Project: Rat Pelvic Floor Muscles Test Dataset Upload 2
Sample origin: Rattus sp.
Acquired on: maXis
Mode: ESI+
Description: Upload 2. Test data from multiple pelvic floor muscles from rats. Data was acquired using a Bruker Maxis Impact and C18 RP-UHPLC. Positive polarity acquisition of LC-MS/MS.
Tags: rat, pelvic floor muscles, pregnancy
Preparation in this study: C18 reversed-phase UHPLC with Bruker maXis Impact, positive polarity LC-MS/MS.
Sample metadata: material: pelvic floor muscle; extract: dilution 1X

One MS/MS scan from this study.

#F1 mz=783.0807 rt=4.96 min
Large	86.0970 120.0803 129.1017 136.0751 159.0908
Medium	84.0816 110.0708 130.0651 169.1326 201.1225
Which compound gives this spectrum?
Low-mass fragments fit 159.0908 C10H11N2+, 136.0751 C8H10NO+, 130.0651 C9H8N+, 129.1017 C6H13N2O+, 120.0803 C8H10N+, 110.0708 C5H8N3+. Often a marker: 159.0908 (tryptophan immonium), 136.0751 (tyrosine immonium), 130.0651 (indole methylene); isomers are possible. No confident formula. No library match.
